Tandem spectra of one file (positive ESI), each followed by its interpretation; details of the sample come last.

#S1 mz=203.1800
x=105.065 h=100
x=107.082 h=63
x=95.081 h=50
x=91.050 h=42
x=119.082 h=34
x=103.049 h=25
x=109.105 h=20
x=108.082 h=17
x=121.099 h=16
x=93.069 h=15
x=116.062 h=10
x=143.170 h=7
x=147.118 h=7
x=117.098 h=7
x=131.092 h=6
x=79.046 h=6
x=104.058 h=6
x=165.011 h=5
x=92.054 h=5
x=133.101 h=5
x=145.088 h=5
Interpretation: Best ion formula, uncertain: C15H23+. The call may need more than this one scan. Some main peaks are unassigned, so the spectrum may be mixed. Elutes at 26.0 min.

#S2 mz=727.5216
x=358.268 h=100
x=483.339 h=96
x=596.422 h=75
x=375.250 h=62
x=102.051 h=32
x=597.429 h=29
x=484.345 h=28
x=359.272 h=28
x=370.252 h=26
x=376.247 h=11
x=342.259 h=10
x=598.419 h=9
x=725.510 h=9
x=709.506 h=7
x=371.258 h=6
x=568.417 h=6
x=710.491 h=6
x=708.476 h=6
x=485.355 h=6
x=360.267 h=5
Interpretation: Best ion formula, uncertain: C38H71N4O9+. Confidence 0.60. Elutes at 26.0 min.
Candidates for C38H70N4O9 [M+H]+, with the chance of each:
  Gageotetrin B, CCC(C)CCCCCCCC(O)CC(=O)NC(CCC(=O)OC)C(=O)NC(CC(C)C)C(=O)NC(CC(C)C)C(=O)NC(CC(C)C)C(=O)O, p=29%
  Gageopeptide D, CCC(C)CC(C)CCCCCC(O)CC(=O)NC(CC(C)C)C(=O)NC(CCC(=O)O)C(=O)NC(CC(C)C)C(=O)NC(CC(C)C)C(=O)O, p=21%
  something else, p=50%
Peak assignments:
  342.259 C19H36NO4+
  358.268 C18H36N3O4+
  360.267 C26H34N+
  376.247 C22H34NO4+
  598.419 C35H56N3O5+ (C3H15NO4 lost)
  709.506 C38H69N4O8+ (H2O lost)
  710.491 C38H68N3O9+ (NH3 lost)

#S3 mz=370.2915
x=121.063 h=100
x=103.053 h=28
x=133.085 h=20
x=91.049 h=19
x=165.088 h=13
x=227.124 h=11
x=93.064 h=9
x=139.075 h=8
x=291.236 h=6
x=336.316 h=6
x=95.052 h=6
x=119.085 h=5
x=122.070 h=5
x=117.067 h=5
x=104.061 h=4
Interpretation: Likely formula C21H36O4 ([M+NH4]+, ion C21H40NO4+). Confidence 0.81. Elutes at 26.1 min.
Candidates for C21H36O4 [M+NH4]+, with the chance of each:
  CCCCCCC(C)(C)c1ccc(OCCOCCOCCO)cc1, p=16%
  something else, p=84%
Peak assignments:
  103.053 C8H7+
  119.085 C9H11+
  121.063 C8H9O+
  139.075 C8H11O2+
  165.088 C10H13O2+
  227.124 C12H19O4+ (C9H21N lost)

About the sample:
Source: Bacteria (unidentified marine isolate)
Mass spectrometer: micrOTOF-Q II
Insecticidal activity class: C
Extract: ethyl acetate
Medium: A1 liquid medium
Method: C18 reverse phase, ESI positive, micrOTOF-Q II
Material: bacterial culture extract
Data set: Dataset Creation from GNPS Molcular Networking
Tags: Marine, Bacteria
Repository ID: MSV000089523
